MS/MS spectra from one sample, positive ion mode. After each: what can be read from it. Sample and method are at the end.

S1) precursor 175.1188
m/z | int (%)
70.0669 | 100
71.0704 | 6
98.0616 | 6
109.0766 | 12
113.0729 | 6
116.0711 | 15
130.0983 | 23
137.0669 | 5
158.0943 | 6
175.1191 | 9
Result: Likely Arginine, NC(N)=NCCCC(N)C(=O)O (C6H14N4O2, [M+H]+). Some main peaks are unassigned, so the spectrum may be mixed. RT 0.3 min.

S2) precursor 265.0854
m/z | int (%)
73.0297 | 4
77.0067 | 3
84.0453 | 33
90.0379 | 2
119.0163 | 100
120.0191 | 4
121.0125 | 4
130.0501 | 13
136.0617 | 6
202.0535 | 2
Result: Likely Glutamyl-S-methylcysteine, CSCC(NC(=O)CCC(N)C(=O)O)C(=O)O (C9H16N2O5S, [M+H]+). RT 0.4 min.
Fragment ions: 84.0453 = C4H6NO+; 119.0163 = C4H7O2S+ from *C(CSC)C(=O)O; 121.0125 = C3H5O5+; 130.0501 = C5H8NO3+ from *C(=O)CCC(N)C(=O)O
Possible structures for C9H16N2O5S [M+H]+ (probability): 0.71 Glutamyl-S-methylcysteine, CSCC(NC(=O)CCC(N)C(=O)O)C(=O)O; 0.29 none of these

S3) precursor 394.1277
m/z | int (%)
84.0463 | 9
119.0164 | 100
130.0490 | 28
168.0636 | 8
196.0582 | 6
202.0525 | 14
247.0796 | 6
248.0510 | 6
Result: Likely CSCC(NC(=O)CCC(NC(=O)CCC(N)C(=O)O)C(=O)O)C(=O)O (C14H23N3O8S, [M+H]+). Class: Carboxylic acids and derivatives. RT 0.5 min.
Fragment ions: 119.0164 = C4H7O2S+ from *C(CSC)C(=O)O; 248.0510 = C7H10N3O7+
Possible structures for C14H23N3O8S [M+H]+ (probability): 0.74 CSCC(NC(=O)CCC(NC(=O)CCC(N)C(=O)O)C(=O)O)C(=O)O; 0.26 none of these

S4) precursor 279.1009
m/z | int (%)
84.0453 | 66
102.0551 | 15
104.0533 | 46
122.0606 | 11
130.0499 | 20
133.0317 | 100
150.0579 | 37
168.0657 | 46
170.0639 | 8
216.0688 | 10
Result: Likely gamma-Glutamylmethionine, CSCCC(NC(=O)CCC(N)C(=O)O)C(=O)O (C10H18N2O5S, [M+H]+). RT 0.5 min.
Fragment ions: 84.0453 = C4H6NO+; 102.0551 = C4H8NO2+ from *CCC(N)C(=O)O; 104.0533 = C4H10NS+; 122.0606 = C7H8NO+; 130.0499 = C5H8NO3+ from *C(=O)CCC(N)C(=O)O; 133.0317 = C5H9O2S+ from *C(CCSC)C(=O)O; 150.0579 = C5H12NO2S+ from *NC(CCSC)C(=O)O; 168.0657 = C8H10NO3+; 170.0639 = C8H12NOS+; 216.0688 = C9H14NO3S+
Possible structures for C10H18N2O5S [M+H]+ (probability): 0.77 gamma-Glutamylmethionine, CSCCC(NC(=O)CCC(N)C(=O)O)C(=O)O; 0.23 none of these

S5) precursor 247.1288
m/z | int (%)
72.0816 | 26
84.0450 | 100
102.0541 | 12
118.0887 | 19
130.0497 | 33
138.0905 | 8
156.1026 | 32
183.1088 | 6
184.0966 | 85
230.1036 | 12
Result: [M+H]+ of C10H18N2O5; best candidate, uncertain: gamma-glutamylvaline, CC(C)C(NC(=O)CCC(N)C(=O)O)C(=O)O. RT 0.5 min.
Fragment ions: 72.0816 = C4H10N+; 84.0450 = C4H6NO+; 130.0497 = C5H8NO3+; 156.1026 = C8H14NO2+; 184.0966 = C9H14NO3+; 230.1036 = C10H16NO5+
Possible structures for C10H18N2O5 [M+H]+ (probability): 0.56 gamma-glutamylvaline, CC(C)C(NC(=O)CCC(N)C(=O)O)C(=O)O; 0.04 2-amino-5-[[(1S)-1-carboxybutyl]amino]-5-oxopentanoic acid, CCCC(NC(=O)CCC(N)C(=O)O)C(=O)O; 0.03 H-glu-val-oh, CC(C)C(NC(=O)C(N)CCC(=O)O)C(=O)O; 0.37 none of these

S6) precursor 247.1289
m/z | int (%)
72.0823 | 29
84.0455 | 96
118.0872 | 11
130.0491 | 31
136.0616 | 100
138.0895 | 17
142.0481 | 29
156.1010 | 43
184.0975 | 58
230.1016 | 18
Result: Best ion formula, uncertain: C10H19N2O5+. This spectrum alone may not be enough to confirm it. RT 0.5 min.

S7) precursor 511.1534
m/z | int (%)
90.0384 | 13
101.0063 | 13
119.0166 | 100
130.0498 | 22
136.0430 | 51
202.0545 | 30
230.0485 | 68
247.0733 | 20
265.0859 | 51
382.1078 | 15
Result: Likely formula C18H30N4O9S2 ([M+H]+, ion C18H31N4O9S2+). RT 1.0 min.
Fragment ions: 101.0063 = C4H5OS+; 119.0166 = C4H7O2S+; 130.0498 = C5H8NO3+; 136.0430 = C4H10NO2S+; 230.0485 = C9H12NO4S+; 382.1078 = C16H20N3O6S+
Possible structures for C18H30N4O9S2 [M+H]+ (probability): 0.20 CSCC(NC(=O)CCC(NC(=O)C(CSC)NC(=O)CCC(N)C(=O)O)C(=O)O)C(=O)O (in silico); 0.80 none of these

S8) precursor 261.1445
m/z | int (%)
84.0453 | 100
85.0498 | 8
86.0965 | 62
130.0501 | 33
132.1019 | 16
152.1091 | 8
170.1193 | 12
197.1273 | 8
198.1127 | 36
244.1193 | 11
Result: Best ion formula, uncertain: C11H21N2O5+. This spectrum alone may not be enough to confirm it. RT 1.0 min.
Fragment ions: 84.0453 = C4H6NO+; 86.0965 = C5H12N+; 130.0501 = C5H8NO3+; 132.1019 = C6H14NO2+; 198.1127 = C10H16NO3+; 244.1193 = C11H18NO5+

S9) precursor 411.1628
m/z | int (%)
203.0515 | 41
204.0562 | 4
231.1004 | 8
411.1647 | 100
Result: Ion formula C18H28NaO9+; adduct and structure open. This scan alone may not settle the call. RT 2.9 min.

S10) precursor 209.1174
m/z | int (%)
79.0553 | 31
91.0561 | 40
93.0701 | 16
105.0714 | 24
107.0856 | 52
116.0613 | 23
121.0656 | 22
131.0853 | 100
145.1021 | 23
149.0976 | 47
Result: Best ion formula, uncertain: C12H17O3+. This spectrum alone may not be enough to confirm it. RT 2.9 min.
Fragment ions: 79.0553 = C6H7+; 93.0701 = C7H9+; 107.0856 = C8H11+; 116.0613 = C9H8+•; 121.0656 = C8H9O+; 131.0853 = C10H11+; 145.1021 = C11H13+

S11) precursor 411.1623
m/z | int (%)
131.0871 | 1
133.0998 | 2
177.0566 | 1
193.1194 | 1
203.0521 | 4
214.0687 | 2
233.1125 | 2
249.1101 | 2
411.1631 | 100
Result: Best ion formula, uncertain: C18H28NaO9+. RT 3.2 min.
Fragment ions: 193.1194 = C10H18NaO2+; 203.0521 = C6H12NaO6+; 249.1101 = C12H18NaO4+; 411.1631 = C18H28NaO9+ precursor
Possible structures for C18H28O9 [M+Na]+ (probability): 0.11 beta-Glucopyranosyl-11-hydroxyjasmonic acid, CC(C=CCC1C(=O)CCC1CC(=O)O)OC1OC(CO)C(O)C(O)C1O; 0.05 CC=CC(CC1C(=O)CCC1CC(=O)O)OC1OC(CO)C(O)C(O)C1O; 0.03 CC=C1C(OC2OC(CO)C(O)C(O)C2O)OC=C(C(=O)OC)C1CCC; 0.81 none of these

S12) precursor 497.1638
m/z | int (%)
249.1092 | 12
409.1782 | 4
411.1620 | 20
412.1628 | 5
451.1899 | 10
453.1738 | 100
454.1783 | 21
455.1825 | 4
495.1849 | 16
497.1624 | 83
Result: Likely formula C21H30O12 ([M+Na]+, ion C21H30NaO12+). RT 3.6 min.
Fragment ions: 249.1092 = C12H18NaO4+; 411.1620 = C18H28NaO9+; 453.1738 = C20H30NaO10+; 497.1624 = C21H30NaO12+ precursor

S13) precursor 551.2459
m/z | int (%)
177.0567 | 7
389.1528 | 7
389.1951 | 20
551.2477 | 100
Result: Likely formula C26H40O11 ([M+Na]+, ion C26H40NaO11+). This scan alone may not settle the call. RT 4.0 min.
Fragment ions: 389.1951 = C20H30NaO6+; 551.2477 = C26H40NaO11+ precursor

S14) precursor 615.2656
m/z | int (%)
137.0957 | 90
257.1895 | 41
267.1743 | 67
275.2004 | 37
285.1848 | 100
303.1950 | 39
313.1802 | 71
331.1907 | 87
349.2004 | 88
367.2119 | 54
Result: Likely formula C29H42O14 ([M+H]+, ion C29H43O14+). RT 4.2 min.
Fragment ions: 137.0957 = C9H13O+; 257.1895 = C18H25O+; 267.1743 = C19H23O+; 275.2004 = C18H27O2+; 285.1848 = C19H25O2+; 303.1950 = C19H27O3+; 313.1802 = C20H25O3+; 331.1907 = C20H27O4+; 349.2004 = C20H29O5+; 367.2119 = C20H31O6+

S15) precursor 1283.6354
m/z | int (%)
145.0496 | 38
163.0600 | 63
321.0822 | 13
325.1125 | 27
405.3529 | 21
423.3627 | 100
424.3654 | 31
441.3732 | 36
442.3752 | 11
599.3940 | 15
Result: No confident match or formula. RT 4.4 min.

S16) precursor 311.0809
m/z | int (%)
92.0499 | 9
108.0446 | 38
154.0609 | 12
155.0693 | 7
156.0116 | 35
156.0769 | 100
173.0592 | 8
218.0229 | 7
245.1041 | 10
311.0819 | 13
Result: Likely Sulfadimethoxine, COc1cc(NS(=O)(=O)c2ccc(N)cc2)nc(OC)n1 (C12H14N4O4S, [M+H]+). Class: Benzene and substituted derivatives. RT 4.4 min.
Fragment ions: 92.0499 = C6H6N+ from *c1ccc(N)cc1; 108.0446 = C6H6NO+; 154.0609 = C6H8N3O2+ from *Nc1cc(OC)nc(OC)n1; 156.0116 = C6H6NO2S+ from *S(=O)(=O)c1ccc(N)cc1; 156.0769 = C6H10N3O2+ from *Nc1cc(OC)nc(OC)n1; 218.0229 = C6H8N3O4S+ from *S(=O)(=O)Nc1cc(OC)nc(OC)n1; 245.1041 = C12H13N4O2+; 311.0819 = C12H15N4O4S+ precursor
Possible structures for C12H14N4O4S [M+H]+ (probability): 0.79 Sulfadimethoxine, COc1cc(NS(=O)(=O)c2ccc(N)cc2)nc(OC)n1; 0.09 sulphamoprine, COc1cc(OC)nc(NS(=O)(=O)c2ccc(N)cc2)n1; 0.05 Sulfadoxine, COc1ncnc(NS(=O)(=O)c2ccc(N)cc2)c1OC; 0.07 none of these

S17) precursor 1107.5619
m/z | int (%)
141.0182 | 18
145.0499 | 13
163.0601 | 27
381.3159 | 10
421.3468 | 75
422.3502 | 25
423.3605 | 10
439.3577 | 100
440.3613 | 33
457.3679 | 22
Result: Tentatively CC1(C)CC2C3=CCC4C5(C)CCC(OC6OC(C(=O)O)C(O)C(O)C6OC6OC(CO)C(O)C(O)C6O)C(C)(CO)C5CCC4(C)C3(C)CCC2(C)C(OC2OCC(O)C(O)C2OC2OC(CO)C(O)C(O)C2O)C1O or a related isomer (C53H86O24, [M+H]+). Class: Organooxygen compounds. RT 4.5 min.
Fragment ions: 141.0182 = C6H5O4+; 145.0499 = C6H9O4+; 163.0601 = C6H11O5+; 381.3159 = C27H41O+; 421.3468 = C30H45O+; 439.3577 = C30H47O2+; 457.3679 = C30H49O3+
Possible structures for C53H86O24 [M+H]+ (probability): 0.30 Soyasaponin A2, CC1(C)CC2C3=CCC4C5(C)CCC(OC6OC(C(=O)O)C(O)C(O)C6OC6OC(CO)C(O)C(O)C6O)C(C)(CO)C5CCC4(C)C3(C)CCC2(C)C(OC2OCC(O)C(OC3OC(CO)C(O)C(O)C3O)C2O)C1O; 0.15 CC1(C)CC2C3=CCC4C5(C)CCC(OC6OC(C(=O)O)C(O)C(O)C6OC6OC(CO)C(O)C(O)C6O)C(C)(CO)C5CCC4(C)C3(C)CCC2(C)C(OC2OCC(O)C(O)C2OC2OC(CO)C(O)C(O)C2O)C1O; 0.10 CC1(C)CC2C3=CCC4C5(C)CCC(OC6OC(C(=O)O)C(O)C(O)C6OC6OC(CO)C(O)C(O)C6OC6OC(CO)C(O)C(O)C6O)C(C)(CO)C5CCC4(C)C3(C)CCC2(C)C(OC2OCC(O)C(O)C2O)C1O; 0.45 none of these

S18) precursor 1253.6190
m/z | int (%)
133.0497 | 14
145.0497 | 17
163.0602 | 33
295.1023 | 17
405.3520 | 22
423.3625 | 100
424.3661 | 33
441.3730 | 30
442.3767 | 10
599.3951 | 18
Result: Tentatively CC1(C)CC(OC2OCC(O)C(O)C2OC2OC(CO)C(O)C(O)C2O)C2(C)CCC3(C)C(=CCC4C5(C)CCC(OC6OC(C(=O)O)C(O)C(O)C6OC6OC(CO)C(O)C(O)C6OC6OC(CO)C(O)C(O)C6O)C(C)(CO)C5CCC43C)C2C1 or a related isomer (C59H96O28, [M+H]+). RT 4.5 min.
Fragment ions: 133.0497 = C5H9O4+; 145.0497 = C6H9O4+; 163.0602 = C6H11O5+; 295.1023 = C11H19O9+; 405.3520 = C30H45+; 423.3625 = C30H47O+; 441.3730 = C30H49O2+

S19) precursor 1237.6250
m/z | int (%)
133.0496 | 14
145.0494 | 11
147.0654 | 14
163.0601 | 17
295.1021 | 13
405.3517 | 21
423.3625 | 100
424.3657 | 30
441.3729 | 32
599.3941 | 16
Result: Tentatively CC1OC(OC2C(OC3C(OC4CCC5(C)C(CCC6(C)C5CC=C5C7CC(C)(C)CC(OC8OCC(O)C(O)C8OC8OC(CO)C(O)C(O)C8O)C7(C)CCC56C)C4(C)CO)OC(C(=O)O)C(O)C3O)OC(CO)C(O)C2O)C(O)C(O)C1O or a related isomer (C59H96O27, [M+H]+). RT 4.6 min.
Fragment ions: 133.0496 = C5H9O4+; 145.0494 = C6H9O4+; 147.0654 = C6H11O4+; 163.0601 = C6H11O5+; 295.1021 = C11H19O9+; 405.3517 = C30H45+; 423.3625 = C30H47O+; 441.3729 = C30H49O2+
Possible structures for C59H96O27 [M+H]+ (probability): 0.07 CC1OC(OC2C(OC3C(C(=O)O)OC(OC4CCC5(C)C(CCC6(C)C5CCC57OCC8(CCC(C)(C)CC85)C(O)CC67C)C4(C)C)C(OC4OC(CO)C(OC5OC(CO)C(O)C5O)C(O)C4O)C3O)OC(CO)C(O)C2O)C(O)C(O)C1O; 0.06 CC1OC(OC2C(OC3C(O)C(C(=O)O)OC(OC4CCC5(C)C(CCC6(C)C5CCC57OCC8(CCC(C)(C)CC85)C(O)CC67C)C4(C)C)C3OC3OC(CO)C(OC4OCC(O)C(O)C4O)C(O)C3O)OC(CO)C(O)C2O)C(O)C(O)C1O; 0.04 CC1OC(OC2C(OC3C(OC4CCC5(C)C(CCC6(C)C5CC=C5C7CC(C)(C)CC(OC8OCC(O)C(O)C8OC8OC(CO)C(O)C(O)C8O)C7(C)CCC56C)C4(C)CO)OC(C(=O)O)C(O)C3O)OC(CO)C(O)C2O)C(O)C(O)C1O; 0.83 none of these

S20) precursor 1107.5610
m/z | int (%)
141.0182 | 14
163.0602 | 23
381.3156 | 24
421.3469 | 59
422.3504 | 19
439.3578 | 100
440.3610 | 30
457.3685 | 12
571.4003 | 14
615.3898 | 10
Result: Tentatively CC1(C)CC2C3=CCC4C5(C)CCC(OC6OC(C(=O)O)C(O)C(O)C6OC6OC(CO)C(O)C(O)C6O)C(C)(CO)C5CCC4(C)C3(C)CCC2(C)C(OC2OCC(O)C(O)C2OC2OC(CO)C(O)C(O)C2O)C1O or a related isomer (C53H86O24, [M+H]+). Class: Organooxygen compounds. RT 4.8 min.
Fragment ions: 141.0182 = C6H5O4+; 163.0602 = C6H11O5+; 381.3156 = C27H41O+; 421.3469 = C30H45O+; 439.3578 = C30H47O2+; 457.3685 = C30H49O3+; 615.3898 = C36H55O8+
Possible structures for C53H86O24 [M+H]+ (probability): 0.30 Soyasaponin A2, CC1(C)CC2C3=CCC4C5(C)CCC(OC6OC(C(=O)O)C(O)C(O)C6OC6OC(CO)C(O)C(O)C6O)C(C)(CO)C5CCC4(C)C3(C)CCC2(C)C(OC2OCC(O)C(OC3OC(CO)C(O)C(O)C3O)C2O)C1O; 0.15 CC1(C)CC2C3=CCC4C5(C)CCC(OC6OC(C(=O)O)C(O)C(O)C6OC6OC(CO)C(O)C(O)C6O)C(C)(CO)C5CCC4(C)C3(C)CCC2(C)C(OC2OCC(O)C(O)C2OC2OC(CO)C(O)C(O)C2O)C1O; 0.10 CC1(C)CC2C3=CCC4C5(C)CCC(OC6OC(C(=O)O)C(O)C(O)C6OC6OC(CO)C(O)C(O)C6OC6OC(CO)C(O)C(O)C6O)C(C)(CO)C5CCC4(C)C3(C)CCC2(C)C(OC2OCC(O)C(O)C2O)C1O; 0.45 none of these

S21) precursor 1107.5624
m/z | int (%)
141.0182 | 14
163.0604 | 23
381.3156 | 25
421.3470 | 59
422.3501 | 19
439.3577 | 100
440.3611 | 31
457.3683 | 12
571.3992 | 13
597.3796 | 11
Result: Tentatively CC1(C)CC2C3=CCC4C5(C)CCC(OC6OC(C(=O)O)C(O)C(O)C6OC6OC(CO)C(O)C(O)C6O)C(C)(CO)C5CCC4(C)C3(C)CCC2(C)C(OC2OCC(O)C(O)C2OC2OC(CO)C(O)C(O)C2O)C1O or a related isomer (C53H86O24, [M+H]+). Class: Organooxygen compounds. RT 4.8 min.
Fragment ions: 141.0182 = C6H5O4+; 163.0604 = C6H11O5+; 381.3156 = C27H41O+; 421.3470 = C30H45O+; 439.3577 = C30H47O2+; 457.3683 = C30H49O3+
Possible structures for C53H86O24 [M+H]+ (probability): 0.30 Soyasaponin A2, CC1(C)CC2C3=CCC4C5(C)CCC(OC6OC(C(=O)O)C(O)C(O)C6OC6OC(CO)C(O)C(O)C6O)C(C)(CO)C5CCC4(C)C3(C)CCC2(C)C(OC2OCC(O)C(OC3OC(CO)C(O)C(O)C3O)C2O)C1O; 0.15 CC1(C)CC2C3=CCC4C5(C)CCC(OC6OC(C(=O)O)C(O)C(O)C6OC6OC(CO)C(O)C(O)C6O)C(C)(CO)C5CCC4(C)C3(C)CCC2(C)C(OC2OCC(O)C(O)C2OC2OC(CO)C(O)C(O)C2O)C1O; 0.10 CC1(C)CC2C3=CCC4C5(C)CCC(OC6OC(C(=O)O)C(O)C(O)C6OC6OC(CO)C(O)C(O)C6OC6OC(CO)C(O)C(O)C6O)C(C)(CO)C5CCC4(C)C3(C)CCC2(C)C(OC2OCC(O)C(O)C2O)C1O; 0.45 none of these

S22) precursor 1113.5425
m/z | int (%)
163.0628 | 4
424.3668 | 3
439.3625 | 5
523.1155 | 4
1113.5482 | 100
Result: Best ion formula, uncertain: C53H86NaO23+. This scan alone may not settle the call. RT 5.0 min.

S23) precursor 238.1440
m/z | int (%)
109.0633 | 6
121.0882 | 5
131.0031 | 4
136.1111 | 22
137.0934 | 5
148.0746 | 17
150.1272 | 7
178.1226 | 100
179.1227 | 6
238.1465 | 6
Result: Likely formula C13H19NO3 ([M+H]+, ion C13H20NO3+). This scan alone may not settle the call. RT 5.5 min.
Fragment ions: 150.1272 = C10H16N+; 178.1226 = C11H16NO+; 238.1465 = C13H20NO3+ precursor

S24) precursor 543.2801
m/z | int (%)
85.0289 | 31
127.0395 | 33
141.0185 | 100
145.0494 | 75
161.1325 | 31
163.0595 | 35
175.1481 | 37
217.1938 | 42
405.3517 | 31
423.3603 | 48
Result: Best ion formula, uncertain: C27H43O11+. This spectrum alone may not be enough to confirm it. RT 6.0 min.
Fragment ions: 85.0289 = C4H5O2+; 127.0395 = C6H7O3+; 141.0185 = C6H5O4+; 145.0494 = C6H9O4+; 161.1325 = C12H17+; 163.0595 = C6H11O5+; 175.1481 = C13H19+
Possible structures for C27H42O11 [M+H]+ (probability): 0.18 Cortolone-3-glucuronide, CC12CC(OC3OC(C(=O)O)C(O)C(O)C3O)CCC1CCC1C2C(=O)CC2(C)C1CCC2(O)C(O)CO; 0.10 CC12CCC(OC3OC(C(=O)O)C(O)C(O)C3O)CC1CCC1C2C(=O)CC2(C)C1CCC2(O)C(O)CO; 0.72 none of these

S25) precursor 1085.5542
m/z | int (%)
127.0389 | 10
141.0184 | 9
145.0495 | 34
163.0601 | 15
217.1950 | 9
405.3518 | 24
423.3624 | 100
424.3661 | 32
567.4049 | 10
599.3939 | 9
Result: Likely CC1=C(O)C(=O)CC(OC2CC(C)(C)CC3C4=CCC5C6(C)CCC(OC7OC(C(=O)O)C(O)C(O)C7OC7OC(CO)C(O)C(O)C7OC7OC(CO)C(O)C(O)C7O)C(C)(CO)C6CCC5(C)C4(C)CCC23C)O1 or a close isomer (C54H84O22, [M+H]+). RT 6.0 min.
Fragment ions: 127.0389 = C6H7O3+; 141.0184 = C6H5O4+; 145.0495 = C6H9O4+; 163.0601 = C6H11O5+; 217.1950 = C16H25+; 405.3518 = C30H45+; 423.3624 = C30H47O+; 599.3939 = C36H55O7+
Possible structures for C54H84O22 [M+H]+ (probability): 0.70 CC1=C(O)C(=O)CC(OC2CC(C)(C)CC3C4=CCC5C6(C)CCC(OC7OC(C(=O)O)C(O)C(O)C7OC7OC(CO)C(O)C(O)C7OC7OC(CO)C(O)C(O)C7O)C(C)(CO)C6CCC5(C)C4(C)CCC23C)O1; 0.07 CC1=C(O)C(=O)CC(OC23CCC(C)(C)CC2C2=CCC4C5(C)CCC(OC6OC(C(=O)O)C(O)C(O)C6OC6OC(CO)C(O)C(O)C6OC6OC(CO)C(O)C(O)C6O)C(C)(CO)C5CCC4(C)C2(C)CC3C)O1; 0.23 none of these

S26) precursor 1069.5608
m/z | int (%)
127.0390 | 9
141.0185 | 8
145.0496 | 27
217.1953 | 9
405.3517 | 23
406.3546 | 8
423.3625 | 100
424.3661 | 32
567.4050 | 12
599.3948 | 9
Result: Likely Soyasaponin bg, CC1=C(O)C(=O)CC(OC2CC(C)(C)CC3C4=CCC5C6(C)CCC(OC7OC(C(=O)O)C(O)C(O)C7OC7OC(CO)C(O)C(O)C7OC7OC(C)C(O)C(O)C7O)C(C)(CO)C6CCC5(C)C4(C)CCC23C)O1 or a close isomer (C54H84O21, [M+H]+). RT 6.1 min.
Fragment ions: 127.0390 = C6H7O3+; 141.0185 = C6H5O4+; 145.0496 = C6H9O4+; 217.1953 = C16H25+; 405.3517 = C30H45+; 423.3625 = C30H47O+; 599.3948 = C36H55O7+
Possible structures for C54H84O21 [M+H]+ (probability): 0.72 Soyasaponin bg, CC1=C(O)C(=O)CC(OC2CC(C)(C)CC3C4=CCC5C6(C)CCC(OC7OC(C(=O)O)C(O)C(O)C7OC7OC(CO)C(O)C(O)C7OC7OC(C)C(O)C(O)C7O)C(C)(CO)C6CCC5(C)C4(C)CCC23C)O1; 0.28 none of these

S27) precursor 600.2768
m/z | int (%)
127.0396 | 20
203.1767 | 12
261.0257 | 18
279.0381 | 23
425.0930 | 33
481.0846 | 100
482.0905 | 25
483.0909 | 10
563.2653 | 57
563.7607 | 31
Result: Fragments with one fitting formula: 127.0396 C6H7O3+. RT 6.1 min.

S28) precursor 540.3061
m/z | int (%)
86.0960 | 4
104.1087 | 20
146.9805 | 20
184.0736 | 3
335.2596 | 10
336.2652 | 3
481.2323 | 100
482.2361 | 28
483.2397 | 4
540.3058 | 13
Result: Likely formula C26H48NO7P ([M+Na]+, ion C26H48NNaO7P+). RT 6.5 min.
Fragment ions: 86.0960 = C5H12N+; 335.2596 = C21H35O3+; 481.2323 = C23H39NaO7P+; 540.3058 = C26H48NNaO7P+ precursor

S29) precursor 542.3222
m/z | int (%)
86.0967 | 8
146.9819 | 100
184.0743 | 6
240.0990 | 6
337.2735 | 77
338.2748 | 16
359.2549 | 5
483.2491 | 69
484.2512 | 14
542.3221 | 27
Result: Likely formula C26H50NO7P ([M+Na]+, ion C26H50NNaO7P+). RT 6.7 min.
Fragment ions: 86.0967 = C5H12N+; 146.9819 = C2H5NaO4P+; 337.2735 = C21H37O3+; 359.2549 = C21H36NaO3+; 483.2491 = C23H41NaO7P+; 542.3221 = C26H50NNaO7P+ precursor

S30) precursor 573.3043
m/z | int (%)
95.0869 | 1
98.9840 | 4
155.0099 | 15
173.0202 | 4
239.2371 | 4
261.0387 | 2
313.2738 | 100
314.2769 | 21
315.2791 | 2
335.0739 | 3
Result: Probably LPI 16:0, C25H49O12P, as [M+H]+. RT 6.8 min.
Fragment ions: 155.0099 = C3H8O5P+; 313.2738 = C19H37O3+

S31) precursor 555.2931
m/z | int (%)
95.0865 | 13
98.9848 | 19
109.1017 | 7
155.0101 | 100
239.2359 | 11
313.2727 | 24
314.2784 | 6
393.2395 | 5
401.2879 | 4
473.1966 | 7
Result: Probably LPI 16:0, C25H49O12P, as [M+H-H2O]+. RT 6.8 min.
Fragment ions: 95.0865 = C7H11+; 98.9848 = H4O4P+; 109.1017 = C8H13+; 155.0101 = C3H8O5P+; 393.2395 = C19H38O6P+

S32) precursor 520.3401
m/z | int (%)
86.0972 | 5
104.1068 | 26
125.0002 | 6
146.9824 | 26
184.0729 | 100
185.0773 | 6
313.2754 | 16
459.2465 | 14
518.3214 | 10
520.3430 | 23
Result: A weak lead: LPC 18:2, C26H50NO7P, [M+H]+. RT 6.9 min.
Fragment ions: 86.0972 = C5H12N+; 104.1068 = C5H14NO+; 125.0002 = C2H6O4P+; 184.0729 = C5H15NO4P+; 313.2754 = C19H37O3+; 520.3430 = C26H51NO7P+ precursor

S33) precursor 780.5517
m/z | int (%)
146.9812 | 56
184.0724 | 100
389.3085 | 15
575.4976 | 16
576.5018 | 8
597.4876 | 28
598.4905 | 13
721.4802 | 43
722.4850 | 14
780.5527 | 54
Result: Best ion formula, uncertain: C42H80NNaO8P+. Class: Glycerophospholipids. RT 7.6 min.
Fragment ions: 146.9812 = C2H5NaO4P+; 184.0724 = C9H12O4+•; 389.3085 = C28H39N+•; 721.4802 = C39H71NaO8P+; 780.5527 = C42H80NNaO8P+ precursor

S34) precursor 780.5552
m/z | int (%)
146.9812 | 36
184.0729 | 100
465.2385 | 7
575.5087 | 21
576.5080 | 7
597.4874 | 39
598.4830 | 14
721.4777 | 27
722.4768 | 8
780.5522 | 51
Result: Best ion formula, uncertain: C42H80NNaO8P+. RT 7.7 min.
Fragment ions: 146.9812 = C2H5NaO4P+; 465.2385 = C23H39NaO6P+; 575.5087 = C40H65NO+•; 721.4777 = C39H71NaO8P+; 722.4768 = C38H70NNaO8P+; 780.5522 = C42H80NNaO8P+ precursor

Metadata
Source given for the study: food metagenome
MS platform: maXis
Preparation in this study: Ethanol extraction of food samples; C18 reversed-phase UHPLC, Bruker maXis Impact QTOF, positive-mode data-dependent LC-MS/MS.
Run details: extract: ethanol; food description: white bean uncooked; method: C18 RP-UHPLC, positive mode LC-MS/MS, Bruker maXis Impact; material: White_beans_dry_cooked_NS_as_to_fat_added_in_cooking
Dataset: GFOP - Food - Plate22 grain complex
Keywords: Global FoodOmics, GFOP, grain, complex, metabolome, microbiome
